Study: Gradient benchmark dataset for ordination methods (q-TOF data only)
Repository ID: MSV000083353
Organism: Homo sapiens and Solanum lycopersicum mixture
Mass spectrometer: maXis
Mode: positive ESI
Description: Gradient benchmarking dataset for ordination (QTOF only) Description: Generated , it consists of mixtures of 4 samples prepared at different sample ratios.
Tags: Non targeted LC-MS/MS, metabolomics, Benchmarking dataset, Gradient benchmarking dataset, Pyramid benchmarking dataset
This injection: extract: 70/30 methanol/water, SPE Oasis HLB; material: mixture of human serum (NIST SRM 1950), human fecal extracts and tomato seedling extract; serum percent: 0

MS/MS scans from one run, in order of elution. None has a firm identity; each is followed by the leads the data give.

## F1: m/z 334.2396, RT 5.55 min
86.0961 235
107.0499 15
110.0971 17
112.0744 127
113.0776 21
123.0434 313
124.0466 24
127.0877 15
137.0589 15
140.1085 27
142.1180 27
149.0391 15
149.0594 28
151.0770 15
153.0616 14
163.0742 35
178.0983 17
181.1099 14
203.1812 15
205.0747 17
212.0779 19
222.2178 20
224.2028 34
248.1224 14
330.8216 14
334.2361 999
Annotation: Composition C20H32NO3+; not identified further. A better scan would help confirm this.

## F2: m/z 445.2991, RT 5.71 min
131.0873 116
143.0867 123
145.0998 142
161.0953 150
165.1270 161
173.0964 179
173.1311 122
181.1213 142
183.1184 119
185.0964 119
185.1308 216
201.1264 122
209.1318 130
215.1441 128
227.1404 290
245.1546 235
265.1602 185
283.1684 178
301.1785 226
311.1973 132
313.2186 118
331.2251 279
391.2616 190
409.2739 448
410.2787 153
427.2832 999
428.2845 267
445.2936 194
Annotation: Ion C27H41O5+, likely [M+H]+ of C27H40O5; structure open.
Structure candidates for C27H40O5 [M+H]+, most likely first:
CC1CCC2(OC1)OC1CC3C4CCC5=CC(O)C(O)CC5(C)C4CC(=O)C3(C)C1C2C: 0.10
CC1CCC2(OC1)OC1CC3C4CCC5CC(=O)CCC5(C)C4CC(=O)C3(C)C1(O)C2C: 0.05
other: 0.85

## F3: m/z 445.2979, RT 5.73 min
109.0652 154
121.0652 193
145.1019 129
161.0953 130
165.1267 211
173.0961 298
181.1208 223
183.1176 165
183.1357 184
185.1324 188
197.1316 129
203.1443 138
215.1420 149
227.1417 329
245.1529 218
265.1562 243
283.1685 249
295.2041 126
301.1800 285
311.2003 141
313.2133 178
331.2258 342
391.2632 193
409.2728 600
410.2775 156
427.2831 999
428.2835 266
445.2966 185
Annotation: Neutral losses: 2 H2O to 409.2728, 3 H2O to 391.2632. Ion C27H41O5+, likely [M+H]+ of C27H40O5; structure open.
Structure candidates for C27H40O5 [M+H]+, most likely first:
CC1CCC2(OC1)OC1CC3C4CCC5=CC(O)C(O)CC5(C)C4CC(=O)C3(C)C1C2C: 0.10
CC1CCC2(OC1)OC1CC3C4CCC5CC(=O)CCC5(C)C4CC(=O)C3(C)C1(O)C2C: 0.05
other: 0.85

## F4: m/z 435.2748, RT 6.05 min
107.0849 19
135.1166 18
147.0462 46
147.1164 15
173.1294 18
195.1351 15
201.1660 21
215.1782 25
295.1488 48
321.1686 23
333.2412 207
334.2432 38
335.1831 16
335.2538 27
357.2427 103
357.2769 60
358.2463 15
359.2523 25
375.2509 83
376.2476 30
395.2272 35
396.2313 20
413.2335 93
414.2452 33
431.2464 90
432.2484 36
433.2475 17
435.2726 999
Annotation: Neutral losses: C2H4O2 to 375.2509. Low-mass fragments fit 147.1164 C11H15+, 135.1166 C10H15+, 107.0849 C8H11+.

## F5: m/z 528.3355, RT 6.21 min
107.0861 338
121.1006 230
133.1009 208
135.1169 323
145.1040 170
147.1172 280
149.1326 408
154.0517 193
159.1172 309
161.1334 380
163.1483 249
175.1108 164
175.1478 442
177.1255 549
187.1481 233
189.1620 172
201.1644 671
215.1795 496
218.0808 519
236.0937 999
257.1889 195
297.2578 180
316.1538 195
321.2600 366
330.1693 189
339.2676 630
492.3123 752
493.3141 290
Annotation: Neutral losses: 2 H2O to 492.3123. Composition C31H46NO6+; not identified further. Class: Steroids and steroid derivatives.

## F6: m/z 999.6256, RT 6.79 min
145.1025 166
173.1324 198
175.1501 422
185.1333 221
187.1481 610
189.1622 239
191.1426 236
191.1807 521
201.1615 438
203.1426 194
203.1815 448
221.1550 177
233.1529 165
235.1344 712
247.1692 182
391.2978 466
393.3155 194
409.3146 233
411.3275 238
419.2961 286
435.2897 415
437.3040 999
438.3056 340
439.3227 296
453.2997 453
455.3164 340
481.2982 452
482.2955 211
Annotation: Low-mass fragments fit 173.1324 C13H17+.

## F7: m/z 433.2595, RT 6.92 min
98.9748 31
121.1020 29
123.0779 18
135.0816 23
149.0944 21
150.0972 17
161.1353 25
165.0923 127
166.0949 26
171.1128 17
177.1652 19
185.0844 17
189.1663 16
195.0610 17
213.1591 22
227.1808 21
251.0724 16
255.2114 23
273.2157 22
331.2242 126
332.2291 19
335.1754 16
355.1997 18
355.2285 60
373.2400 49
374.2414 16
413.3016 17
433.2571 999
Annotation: Best ion formula, uncertain: C23H38NaO6+. A better scan would help confirm this.

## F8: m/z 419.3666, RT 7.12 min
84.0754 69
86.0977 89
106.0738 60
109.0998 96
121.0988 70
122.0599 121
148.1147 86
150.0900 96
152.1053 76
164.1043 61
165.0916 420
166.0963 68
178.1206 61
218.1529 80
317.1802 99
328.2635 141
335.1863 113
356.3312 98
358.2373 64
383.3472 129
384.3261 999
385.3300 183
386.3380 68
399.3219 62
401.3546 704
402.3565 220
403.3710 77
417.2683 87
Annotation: Neutral losses: H2O to 401.3546, H2O + NH3 to 384.3261. Best ion formula, uncertain: C26H47N2O2+.

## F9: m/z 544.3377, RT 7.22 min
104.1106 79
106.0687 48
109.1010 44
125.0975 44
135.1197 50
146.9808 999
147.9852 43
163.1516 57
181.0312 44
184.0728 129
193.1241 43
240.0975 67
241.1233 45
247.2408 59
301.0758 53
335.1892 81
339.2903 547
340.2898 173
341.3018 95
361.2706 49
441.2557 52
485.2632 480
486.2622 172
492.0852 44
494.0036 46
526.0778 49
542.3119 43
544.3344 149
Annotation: Neutral losses: C3H9N to 485.2632. Best ion formula, uncertain: C26H52NNaO7P+. A better scan would help confirm this.

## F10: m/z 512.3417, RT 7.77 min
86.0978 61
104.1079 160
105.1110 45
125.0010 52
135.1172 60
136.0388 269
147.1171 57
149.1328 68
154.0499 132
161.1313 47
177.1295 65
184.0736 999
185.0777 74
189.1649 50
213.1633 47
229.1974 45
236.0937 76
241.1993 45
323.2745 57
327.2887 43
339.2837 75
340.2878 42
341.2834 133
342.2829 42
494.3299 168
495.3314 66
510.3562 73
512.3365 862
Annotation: Neutral losses: H2O to 494.3299. Low-mass fragments fit 149.1328 C11H17+, 147.1171 C11H15+, 135.1172 C10H15+, 104.1079 C5H14NO+. Possible markers: 104.1079 (choline).

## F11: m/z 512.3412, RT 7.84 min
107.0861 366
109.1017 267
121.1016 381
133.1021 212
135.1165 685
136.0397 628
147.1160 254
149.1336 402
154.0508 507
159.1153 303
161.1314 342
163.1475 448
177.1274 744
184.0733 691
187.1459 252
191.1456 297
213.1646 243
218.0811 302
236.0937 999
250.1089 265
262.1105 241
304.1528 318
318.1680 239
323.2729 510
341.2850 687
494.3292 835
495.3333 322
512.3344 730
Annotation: Neutral losses: H2O to 494.3292. Low-mass fragments fit 163.1475 C12H19+, 154.0508 C7H8NO3+, 135.1165 C10H15+, 121.1016 C9H13+, 107.0861 C8H11+.

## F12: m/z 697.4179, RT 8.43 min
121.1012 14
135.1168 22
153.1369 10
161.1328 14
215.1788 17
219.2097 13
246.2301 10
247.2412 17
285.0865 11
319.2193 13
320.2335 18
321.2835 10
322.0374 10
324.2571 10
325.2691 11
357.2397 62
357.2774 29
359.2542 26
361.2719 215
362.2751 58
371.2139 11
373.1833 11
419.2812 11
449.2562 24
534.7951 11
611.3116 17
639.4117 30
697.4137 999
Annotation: Best ion formula, uncertain: C35H62NaO12+. This ion alone may not settle the call.

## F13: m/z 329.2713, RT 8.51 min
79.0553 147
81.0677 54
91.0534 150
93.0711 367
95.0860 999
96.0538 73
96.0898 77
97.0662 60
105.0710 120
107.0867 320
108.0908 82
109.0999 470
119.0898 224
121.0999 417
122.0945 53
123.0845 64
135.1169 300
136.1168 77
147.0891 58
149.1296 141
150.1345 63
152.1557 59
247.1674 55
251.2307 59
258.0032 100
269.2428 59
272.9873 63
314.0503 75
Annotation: Composition C19H37O4+; not identified further. A better scan would help confirm this.

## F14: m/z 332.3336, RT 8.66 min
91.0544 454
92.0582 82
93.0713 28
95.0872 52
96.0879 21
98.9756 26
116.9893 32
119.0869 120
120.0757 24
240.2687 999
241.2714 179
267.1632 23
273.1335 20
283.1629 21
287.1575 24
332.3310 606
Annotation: Composition C23H42N+; not identified further. A better scan would help confirm this.

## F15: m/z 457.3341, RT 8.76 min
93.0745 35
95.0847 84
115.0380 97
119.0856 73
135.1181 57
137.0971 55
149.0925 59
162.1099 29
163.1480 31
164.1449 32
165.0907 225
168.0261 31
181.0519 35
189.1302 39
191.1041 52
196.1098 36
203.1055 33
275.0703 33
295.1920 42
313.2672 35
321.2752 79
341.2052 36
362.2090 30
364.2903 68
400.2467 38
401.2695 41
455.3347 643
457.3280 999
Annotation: Low-mass fragments fit 137.0971 C9H13O+, 119.0856 C9H11+.

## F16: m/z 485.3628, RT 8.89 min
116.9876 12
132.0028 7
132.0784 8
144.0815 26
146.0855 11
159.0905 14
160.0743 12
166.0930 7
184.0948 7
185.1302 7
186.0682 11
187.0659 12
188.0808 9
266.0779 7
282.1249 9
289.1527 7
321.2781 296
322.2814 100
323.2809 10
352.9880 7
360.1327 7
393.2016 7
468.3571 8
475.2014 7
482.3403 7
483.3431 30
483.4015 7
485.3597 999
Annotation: Ion C29H50NaO4+, likely [M+Na]+ of C29H50O4; structure open. Class: Prenol lipids. This ion alone may not settle the call.

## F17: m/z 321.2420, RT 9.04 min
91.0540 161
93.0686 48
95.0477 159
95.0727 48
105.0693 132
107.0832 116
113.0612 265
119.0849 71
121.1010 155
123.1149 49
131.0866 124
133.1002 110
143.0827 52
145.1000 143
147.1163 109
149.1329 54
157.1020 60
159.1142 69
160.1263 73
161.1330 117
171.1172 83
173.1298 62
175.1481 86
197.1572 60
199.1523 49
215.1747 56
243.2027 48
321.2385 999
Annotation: Best ion formula, uncertain: C18H34NaO3+. A better scan would help confirm this.

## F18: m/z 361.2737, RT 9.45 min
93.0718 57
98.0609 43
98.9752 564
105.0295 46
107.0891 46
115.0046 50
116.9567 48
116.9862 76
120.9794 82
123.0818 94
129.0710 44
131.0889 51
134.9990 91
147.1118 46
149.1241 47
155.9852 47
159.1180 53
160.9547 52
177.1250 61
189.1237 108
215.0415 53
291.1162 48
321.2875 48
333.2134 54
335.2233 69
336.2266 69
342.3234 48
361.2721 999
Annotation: Composition C21H38NaO3+; not identified further. This ion alone may not settle the call.

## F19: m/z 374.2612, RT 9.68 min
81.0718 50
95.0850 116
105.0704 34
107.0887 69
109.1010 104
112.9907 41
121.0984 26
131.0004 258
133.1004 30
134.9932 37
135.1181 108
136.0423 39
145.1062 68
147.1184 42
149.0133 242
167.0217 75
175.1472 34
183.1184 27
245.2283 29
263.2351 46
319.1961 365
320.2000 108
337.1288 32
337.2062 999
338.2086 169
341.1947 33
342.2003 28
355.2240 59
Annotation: Low-mass fragments fit 109.1010 C8H13+, 95.0850 C7H11+.
